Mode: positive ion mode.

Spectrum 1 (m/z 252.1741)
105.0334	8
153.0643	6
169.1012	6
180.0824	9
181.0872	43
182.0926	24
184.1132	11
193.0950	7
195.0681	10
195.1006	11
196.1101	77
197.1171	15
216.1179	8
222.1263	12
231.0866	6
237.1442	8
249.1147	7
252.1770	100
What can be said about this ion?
Precursor loses C4H8 to 196.1101. Low-mass fragments fit 169.1012 C13H13+. Retention 9.7 min.

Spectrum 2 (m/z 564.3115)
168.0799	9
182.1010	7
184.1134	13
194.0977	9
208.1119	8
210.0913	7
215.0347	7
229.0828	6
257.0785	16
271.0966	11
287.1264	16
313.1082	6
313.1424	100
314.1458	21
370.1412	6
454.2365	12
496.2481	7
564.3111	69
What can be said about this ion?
Best ion formula, uncertain: C37H42NO4+. Confidence 0.53. Retention 10.0 min.
Assigned peaks: 168.0799: C12H10N+; 208.1119: C15H14N+; 210.0913: C14H12NO+; 287.1264: C17H19O4+; 313.1424: C19H21O4+; 370.1412: C24H20NO3+; 454.2365: C30H32NO3+; 496.2481: C32H34NO4+ (C5H8 lost); 564.3111: C37H42NO4+ (precursor)

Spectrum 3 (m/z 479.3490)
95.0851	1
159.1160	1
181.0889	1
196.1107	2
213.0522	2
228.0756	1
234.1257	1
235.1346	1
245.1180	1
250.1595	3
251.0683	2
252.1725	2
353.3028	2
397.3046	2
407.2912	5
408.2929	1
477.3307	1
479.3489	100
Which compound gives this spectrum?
Best ion formula, uncertain: C30H48NaO3+. This scan alone may not settle the call. Retention 9.6 min.

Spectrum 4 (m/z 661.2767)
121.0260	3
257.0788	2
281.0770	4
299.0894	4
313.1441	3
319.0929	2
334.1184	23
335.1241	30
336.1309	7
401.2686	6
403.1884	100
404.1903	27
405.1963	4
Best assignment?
C39H42NaO8+; most likely C39H42O8 as [M+Na]+. No structure assigned. Confidence 0.81. Retention 9.4 min.
Assigned peaks: 281.0770: C15H14NaO4+; 299.0894: C17H15O5+; 334.1184: C21H18O4+•; 335.1241: C19H20NaO4+; 403.1884: C26H27O4+

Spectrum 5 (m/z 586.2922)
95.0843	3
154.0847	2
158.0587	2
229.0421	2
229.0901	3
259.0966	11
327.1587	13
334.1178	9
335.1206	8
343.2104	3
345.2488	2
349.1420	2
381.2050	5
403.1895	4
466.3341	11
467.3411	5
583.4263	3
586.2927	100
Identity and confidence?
No annotation. Retention 9.9 min.

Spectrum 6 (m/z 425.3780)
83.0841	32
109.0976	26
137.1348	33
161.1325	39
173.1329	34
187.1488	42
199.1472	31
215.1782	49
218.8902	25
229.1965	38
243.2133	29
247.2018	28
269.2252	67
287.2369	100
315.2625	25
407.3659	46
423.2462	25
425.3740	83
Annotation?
Best ion formula, uncertain: C30H49O+. Retention 9.7 min.

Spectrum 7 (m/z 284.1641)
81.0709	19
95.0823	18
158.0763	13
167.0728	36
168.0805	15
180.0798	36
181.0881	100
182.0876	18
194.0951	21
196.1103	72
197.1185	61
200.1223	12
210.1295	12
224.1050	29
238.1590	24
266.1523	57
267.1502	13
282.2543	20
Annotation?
C18H22NO2+; most likely C18H21NO2 as [M+H]+. No structure assigned. Confidence 0.86. Retention 9.6 min.
Assigned peaks: 167.0728: C12H9N+•; 168.0805: C12H10N+; 180.0798: C13H10N+; 181.0881: C13H11N+•; 194.0951: C14H12N+ (C4H10O2 lost); 196.1103: C14H14N+ (C4H8O2 lost); 197.1185: C14H15N+•; 238.1590: C17H20N+ (CH2O2 lost); 266.1523: C18H20NO+ (H2O lost)

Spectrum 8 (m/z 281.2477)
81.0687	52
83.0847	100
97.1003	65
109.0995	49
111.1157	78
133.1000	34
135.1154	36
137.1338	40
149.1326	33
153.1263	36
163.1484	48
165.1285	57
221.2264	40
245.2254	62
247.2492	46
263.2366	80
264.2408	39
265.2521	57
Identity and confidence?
A weak lead: FA 18:2, C18H32O2, [M+H]+. Confidence 0.53. Retention 9.5 min.
Assigned peaks: 81.0687: C6H9+; 83.0847: C6H11+; 97.1003: C7H13+; 111.1157: C8H15+; 133.1000: C10H13+; 135.1154: C10H15+; 149.1326: C11H17+; 153.1263: C10H17O+; 163.1484: C12H19+; 221.2264: C16H29+ (C2H4O2 lost); 245.2254: C18H29+ (2 H2O lost); 263.2366: C18H31O+ (H2O lost)

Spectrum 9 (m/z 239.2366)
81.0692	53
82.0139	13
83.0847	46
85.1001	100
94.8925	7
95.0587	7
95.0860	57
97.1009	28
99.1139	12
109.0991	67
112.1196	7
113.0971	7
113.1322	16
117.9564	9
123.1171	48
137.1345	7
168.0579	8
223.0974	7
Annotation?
Ion formula C16H31O+; adduct and structure open. This scan alone may not settle the call. Confidence 0.98. Retention 9.9 min.
Candidates for C16H32O2 [M+H-H2O]+, with the chance of each: Palmitic acid, CCCCCCCCCCCCCCCC(=O)O (0.47); 2,3-dimethyltetradecanoic acid, CCCCCCCCCCCC(C)C(C)C(=O)O (0.05); not listed (0.48)
Assigned peaks: 81.0692: C6H9+; 83.0847: C6H11+; 85.1001: C6H13+; 95.0860: C7H11+; 97.1009: C7H13+; 113.1322: C8H17+; 123.1171: C9H15+

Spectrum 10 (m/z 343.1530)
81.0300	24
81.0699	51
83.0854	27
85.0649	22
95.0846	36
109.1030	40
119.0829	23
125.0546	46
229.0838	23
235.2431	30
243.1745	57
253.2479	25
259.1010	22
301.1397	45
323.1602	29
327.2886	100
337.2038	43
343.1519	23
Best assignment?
Best ion formula, uncertain: C20H23O5+. Much of the strong signal is not assigned to this ion. Retention 9.4 min.

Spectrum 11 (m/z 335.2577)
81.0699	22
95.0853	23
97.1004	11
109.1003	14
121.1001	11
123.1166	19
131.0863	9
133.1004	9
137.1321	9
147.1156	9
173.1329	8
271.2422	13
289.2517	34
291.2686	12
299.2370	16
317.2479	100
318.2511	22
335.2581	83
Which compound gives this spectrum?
Ion formula C21H35O3+; adduct and structure open. Retention 9.6 min.

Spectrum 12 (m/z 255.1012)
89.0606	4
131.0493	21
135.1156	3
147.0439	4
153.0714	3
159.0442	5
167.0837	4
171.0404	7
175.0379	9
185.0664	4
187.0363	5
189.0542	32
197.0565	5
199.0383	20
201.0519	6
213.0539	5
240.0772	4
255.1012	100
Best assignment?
Tentatively 3-(alpha,alpha-dimethylallyl)psoralen, C=CC(C)(C)c1cc2cc3ccoc3cc2oc1=O (C16H14O3, [M+H]+). Likely class: Coumarins and derivatives. Confidence 0.58. Retention 9.8 min.
Candidates for C16H14O3 [M+H]+, with the chance of each: 3-(alpha,alpha-dimethylallyl)psoralen, C=CC(C)(C)c1cc2cc3ccoc3cc2oc1=O (0.58); 6-(2,2-dimethylcyclopropyl)furo[3,2-g]chromen-7-one, CC1(C)CC1c1cc2cc3ccoc3cc2oc1=O (0.07); not listed (0.35)
Assigned peaks: 131.0493: C9H7O+; 147.0439: C9H7O2+; 159.0442: C10H7O2+ (C6H8O lost); 175.0379: C10H7O3+ (C6H8 lost); 189.0542: C11H9O3+ (C5H6 lost); 199.0383: C12H7O3+ (C4H8 lost); 213.0539: C13H9O3+ (C3H6 lost); 240.0772: C15H12O3+•; 255.1012: C16H15O3+ (precursor)

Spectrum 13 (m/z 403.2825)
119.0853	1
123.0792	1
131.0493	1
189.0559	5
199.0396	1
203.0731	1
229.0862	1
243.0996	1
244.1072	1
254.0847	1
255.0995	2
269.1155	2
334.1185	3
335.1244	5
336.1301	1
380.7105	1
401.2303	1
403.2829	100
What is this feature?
Low-mass fragments fit 119.0853 C9H11+. Retention 10.0 min.

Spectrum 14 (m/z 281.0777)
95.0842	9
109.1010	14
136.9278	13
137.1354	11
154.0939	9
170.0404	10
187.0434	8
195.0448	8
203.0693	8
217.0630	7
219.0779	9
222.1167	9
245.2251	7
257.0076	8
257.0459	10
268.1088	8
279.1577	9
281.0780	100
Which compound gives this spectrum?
Best ion formula, uncertain: C15H14NaO4+. Retention 9.8 min.

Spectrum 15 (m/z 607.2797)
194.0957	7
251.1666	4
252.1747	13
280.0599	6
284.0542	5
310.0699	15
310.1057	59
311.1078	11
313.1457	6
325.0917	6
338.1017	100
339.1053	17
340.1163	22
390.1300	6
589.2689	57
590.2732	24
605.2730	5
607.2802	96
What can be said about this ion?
Best ion formula, uncertain: C37H39N2O6+. Confidence 0.74. Retention 9.4 min.
Assigned peaks: 194.0957: C14H12N+; 252.1747: C18H22N+; 280.0599: C16H10NO4+; 284.0542: C15H10NO5+; 310.0699: C17H12NO5+; 310.1057: C18H16NO4+; 338.1017: C19H16NO5+; 340.1163: C19H18NO5+; 589.2689: C37H37N2O5+ (H2O lost)

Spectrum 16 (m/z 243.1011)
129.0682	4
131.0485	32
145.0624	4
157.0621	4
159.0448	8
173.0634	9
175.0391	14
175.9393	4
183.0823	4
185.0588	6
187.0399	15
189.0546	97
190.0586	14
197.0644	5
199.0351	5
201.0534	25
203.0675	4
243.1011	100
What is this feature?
Ion formula C15H15O3+; adduct and structure open. This scan alone may not settle the call. Confidence 0.97. Retention 9.9 min.
Assigned peaks: 131.0485: C9H7O+; 175.0391: C10H7O3+ (C5H8 lost); 185.0588: C12H9O2+ (C3H6O lost); 189.0546: C11H9O3+ (C4H6 lost); 201.0534: C12H9O3+ (C3H6 lost); 243.1011: C15H15O3+ (precursor)

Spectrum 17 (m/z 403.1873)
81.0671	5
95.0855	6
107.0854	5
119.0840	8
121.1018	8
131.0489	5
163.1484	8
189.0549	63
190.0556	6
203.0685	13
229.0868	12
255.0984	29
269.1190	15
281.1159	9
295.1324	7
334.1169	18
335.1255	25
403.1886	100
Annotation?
Best ion formula, uncertain: C24H28NaO4+. This ion alone may not settle the call. Retention 9.8 min.

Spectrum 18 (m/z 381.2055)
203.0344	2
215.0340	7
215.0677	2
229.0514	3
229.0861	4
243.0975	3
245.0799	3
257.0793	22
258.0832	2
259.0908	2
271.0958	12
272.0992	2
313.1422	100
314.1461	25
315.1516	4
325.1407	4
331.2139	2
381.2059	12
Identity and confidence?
C24H29O4+; most likely C24H28O4 as [M+H]+. No structure assigned. Likely class: Coumarins and derivatives. Confidence 0.86. Retention 9.9 min.
Candidates for C24H28O4 [M+H]+, with the chance of each: Ponfolin, C=CC(C)(C)Oc1c2c(c(C(C)(C)C=C)c3oc(=O)ccc13)OC(C)(C)C=C2 (0.48); Clausarin, C=CC(C)(C)c1cc2c(O)c3c(c(C(C)(C)C=C)c2oc1=O)OC(C)(C)C=C3 (0.06); not listed (0.46)
Assigned peaks: 215.0340: C12H7O4+; 257.0793: C15H13O4+; 271.0958: C16H15O4+; 313.1422: C19H21O4+ (C5H8 lost); 381.2059: C24H29O4+ (precursor)

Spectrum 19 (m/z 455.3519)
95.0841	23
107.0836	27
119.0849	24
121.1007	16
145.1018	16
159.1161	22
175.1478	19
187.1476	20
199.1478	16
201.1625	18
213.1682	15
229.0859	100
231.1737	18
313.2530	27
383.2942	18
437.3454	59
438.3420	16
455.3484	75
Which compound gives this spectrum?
Ion formula C30H47O3+; adduct and structure open. Retention 9.8 min.

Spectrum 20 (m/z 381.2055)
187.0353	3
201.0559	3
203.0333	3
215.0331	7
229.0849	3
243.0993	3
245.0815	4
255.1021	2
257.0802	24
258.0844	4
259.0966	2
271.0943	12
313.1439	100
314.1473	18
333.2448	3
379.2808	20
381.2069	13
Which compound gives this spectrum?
Best ion formula, uncertain: C24H29O4+. This scan alone may not settle the call. Retention 9.5 min.

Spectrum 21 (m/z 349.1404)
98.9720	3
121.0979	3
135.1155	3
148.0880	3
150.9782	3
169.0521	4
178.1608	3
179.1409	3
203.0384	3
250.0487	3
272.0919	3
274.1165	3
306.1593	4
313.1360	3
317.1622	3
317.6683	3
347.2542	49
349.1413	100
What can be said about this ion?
Best ion formula, uncertain: C20H22NaO4+. This scan alone may not settle the call. Retention 9.8 min.

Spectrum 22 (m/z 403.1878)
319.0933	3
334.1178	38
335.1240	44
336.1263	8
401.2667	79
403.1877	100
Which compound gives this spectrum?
C24H28NaO4+; most likely C24H28O4 as [M+Na]+. No structure assigned. Retention 9.4 min.

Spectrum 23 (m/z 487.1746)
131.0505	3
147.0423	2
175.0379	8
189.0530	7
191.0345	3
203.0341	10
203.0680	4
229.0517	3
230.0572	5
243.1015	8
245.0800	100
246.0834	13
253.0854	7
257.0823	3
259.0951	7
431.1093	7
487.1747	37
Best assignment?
C29H27O7+; most likely C29H26O7 as [M+H]+. No structure assigned. Confidence 0.82. Retention 9.5 min.
Assigned peaks: 175.0379: C10H7O3+; 189.0530: C11H9O3+; 243.1015: C15H15O3+; 245.0800: C14H13O4+; 253.0854: C16H13O3+; 259.0951: C15H15O4+; 431.1093: C25H19O7+ (C4H8 lost); 487.1747: C29H27O7+ (precursor)

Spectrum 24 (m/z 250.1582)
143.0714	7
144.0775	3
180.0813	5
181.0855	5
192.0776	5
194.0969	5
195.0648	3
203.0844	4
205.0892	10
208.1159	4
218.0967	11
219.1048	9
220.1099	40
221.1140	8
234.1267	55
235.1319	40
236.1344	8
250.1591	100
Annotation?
Ion formula C18H20N+; adduct and structure open. This scan alone may not settle the call. Retention 9.8 min.

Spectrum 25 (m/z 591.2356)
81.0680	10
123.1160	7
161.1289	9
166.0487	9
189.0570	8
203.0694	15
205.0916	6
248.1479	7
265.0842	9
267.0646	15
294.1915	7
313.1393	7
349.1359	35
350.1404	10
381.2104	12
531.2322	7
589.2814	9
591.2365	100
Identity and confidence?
Low-mass fragments fit 123.1160 C9H15+. Candidate ion formulas, none certain: C29H39N2O9S+ 0.17. Retention 9.7 min.

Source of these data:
Species: Citrus sinensis
Instrument: maXis 4G
Study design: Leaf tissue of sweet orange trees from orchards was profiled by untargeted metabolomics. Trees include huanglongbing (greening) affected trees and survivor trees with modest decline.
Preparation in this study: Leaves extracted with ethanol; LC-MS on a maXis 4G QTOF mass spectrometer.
Extract: ethanol
Method: maXis 4G LC-MS
Material: leaf
Project: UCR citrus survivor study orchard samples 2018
